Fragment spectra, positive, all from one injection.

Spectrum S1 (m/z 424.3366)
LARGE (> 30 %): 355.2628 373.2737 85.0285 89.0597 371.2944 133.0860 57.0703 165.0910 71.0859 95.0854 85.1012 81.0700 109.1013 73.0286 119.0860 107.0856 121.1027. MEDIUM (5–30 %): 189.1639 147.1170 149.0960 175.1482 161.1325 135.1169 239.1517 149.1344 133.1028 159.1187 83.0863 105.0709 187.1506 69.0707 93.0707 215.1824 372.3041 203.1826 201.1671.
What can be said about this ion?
Fragments with one fitting formula: 161.1325 C12H17+, 147.1170 C11H15+, 135.1169 C10H15+, 119.0860 C9H11+, 109.1013 C8H13+, 107.0856 C8H11+, 105.0709 C8H9+, 95.0854 C7H11+, 93.0707 C7H9+, 89.0597 C4H9O2+, 85.1012 C6H13+, 85.0285 C4H5O2+, 83.0863 C6H11+, 81.0700 C6H9+, 73.0286 C3H5O2+, 71.0859 C5H11+, 69.0707 C5H9+, 57.0703 C4H9+. Commonly read as 89.0597 (polyethylene glycol unit), though other structures fit. Eluted at 5.5 min.

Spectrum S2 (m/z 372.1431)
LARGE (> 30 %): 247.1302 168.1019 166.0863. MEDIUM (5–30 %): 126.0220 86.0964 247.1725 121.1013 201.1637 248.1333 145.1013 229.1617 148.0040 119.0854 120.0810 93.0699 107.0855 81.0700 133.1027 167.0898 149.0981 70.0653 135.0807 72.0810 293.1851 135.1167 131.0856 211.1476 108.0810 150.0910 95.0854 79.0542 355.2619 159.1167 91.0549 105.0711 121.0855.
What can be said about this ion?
Fragments with one fitting formula: 159.1167 C12H15+, 145.1013 C11H13+, 135.1167 C10H15+, 131.0856 C10H11+, 121.1013 C9H13+, 121.0855 C5H13O3+, 120.0810 C8H10N+, 119.0854 C9H11+, 108.0810 C7H10N+, 107.0855 C8H11+, 105.0711 C8H9+, 95.0854 C7H11+, 93.0699 C7H9+, 91.0549 C7H7+, 86.0964 C5H12N+, 81.0700 C6H9+, 79.0542 C6H7+, 72.0810 C4H10N+, 70.0653 C4H8N+. Commonly read as 86.0964 (leucine or isoleucine immonium), though other structures fit. Eluted at 2.7 min.

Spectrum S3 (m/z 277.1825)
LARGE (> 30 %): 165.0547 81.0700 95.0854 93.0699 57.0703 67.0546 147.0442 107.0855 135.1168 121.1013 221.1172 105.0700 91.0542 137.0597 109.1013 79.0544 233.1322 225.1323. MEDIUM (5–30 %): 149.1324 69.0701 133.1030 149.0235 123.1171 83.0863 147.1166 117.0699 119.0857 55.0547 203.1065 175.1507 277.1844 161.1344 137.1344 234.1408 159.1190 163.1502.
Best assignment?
Fragments with one fitting formula: 83.0863 C6H11+, 69.0701 C5H9+, 67.0546 C5H7+, 57.0703 C4H9+, 55.0547 C4H7+. Eluted at 5.1 min.

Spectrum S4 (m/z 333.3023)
LARGE (> 30 %): 89.0597 151.0964 [C6H15O4+] 57.0703 [C4H9+] 71.0857 [C5H11+]. MEDIUM (5–30 %): 85.1012 [C6H13+] 133.0862 95.0864 [C7H11+] 107.0714 [C4H11O3+] 81.0708 [C6H9+] 91.0550 [C7H7+] 90.0640. SMALL (≤ 5 %): 109.1023 [C8H13+] 309.8820 240.2703 107.0863 69.0707 123.1179 189.0076 152.1012 93.0705 149.1340 83.0862 135.1175 315.2360 131.0018 73.0292 145.1025 169.0161 99.1195 121.9567 53.0834 59.0501.
Identity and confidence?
[M+H]+ of C19H40O4; a weak lead is 2-[2-(2-tridecoxyethoxy)ethoxy]ethanol, CCCCCCCCCCCCCOCCOCCOCCO or something close to it. (p = 0.64). Eluted at 5.6 min.
Ranked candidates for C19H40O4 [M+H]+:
  2-[2-(2-tridecoxyethoxy)ethoxy]ethanol, CCCCCCCCCCCCCOCCOCCOCCO (64%)
  2-[2-[2-(11-methyldodecoxy)ethoxy]ethoxy]ethanol, CC(C)CCCCCCCCCCOCCOCCOCCO (4%)
  not listed (32%)

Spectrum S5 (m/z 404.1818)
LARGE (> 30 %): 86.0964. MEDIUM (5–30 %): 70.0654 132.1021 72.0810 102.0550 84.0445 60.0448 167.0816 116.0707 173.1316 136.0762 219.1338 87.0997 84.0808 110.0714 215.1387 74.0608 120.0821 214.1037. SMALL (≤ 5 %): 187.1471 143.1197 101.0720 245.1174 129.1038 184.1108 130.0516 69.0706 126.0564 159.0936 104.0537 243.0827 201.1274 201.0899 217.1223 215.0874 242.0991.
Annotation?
Fragments with one fitting formula: 136.0762 C8H10NO+, 116.0707 C5H10NO2+, 102.0550 C4H8NO2+, 86.0964 C5H12N+, 84.0808 C5H10N+, 84.0445 C4H6NO+, 74.0608 C3H8NO+, 72.0810 C4H10N+, 70.0654 C4H8N+, 60.0448 C2H6NO+. Commonly read as 86.0964 (leucine or isoleucine immonium), 84.0445 (glutamate or glutamine fragment), 70.0654 (proline immonium), though other structures fit. Candidate ion formulas, none certain: C20H26N3O6+ 0.42. Eluted at 2.1 min.

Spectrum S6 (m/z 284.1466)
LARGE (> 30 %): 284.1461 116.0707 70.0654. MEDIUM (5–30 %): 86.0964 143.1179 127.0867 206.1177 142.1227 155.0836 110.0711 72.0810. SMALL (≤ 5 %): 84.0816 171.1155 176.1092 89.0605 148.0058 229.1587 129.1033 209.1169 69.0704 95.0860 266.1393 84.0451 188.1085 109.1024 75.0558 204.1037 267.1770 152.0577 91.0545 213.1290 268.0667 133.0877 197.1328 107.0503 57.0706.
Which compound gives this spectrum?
Fragments with one fitting formula: 116.0707 C5H10NO2+, 89.0605 C4H9O2+, 86.0964 C5H12N+, 84.0816 C5H10N+, 72.0810 C4H10N+, 70.0654 C4H8N+. Commonly read as 86.0964 (leucine or isoleucine immonium), 70.0654 (proline immonium), though other structures fit. Eluted at 1.6 min.

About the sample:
Species: Mus musculus
MS platform: Q-Exactive
Study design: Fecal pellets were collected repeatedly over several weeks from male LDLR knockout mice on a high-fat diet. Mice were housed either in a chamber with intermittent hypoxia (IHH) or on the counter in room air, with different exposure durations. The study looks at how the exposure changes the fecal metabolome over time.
Preparation in this study: Fecal pellets extracted with 50/50 water/methanol; LC-MS/MS on a Q-Exactive.
Material: feces
Genotype: LDLR knockout
Dose: 4 weeks
Treatment: room air control
Extract: 50/50 water/methanol
Setting: On counter
Medium: high-fat diet
Time: collection 6
Latitude and longitude as deposited: 32.84 N, 117.26 W
Cage: 12
Title: Mouse Fecal Metabolites
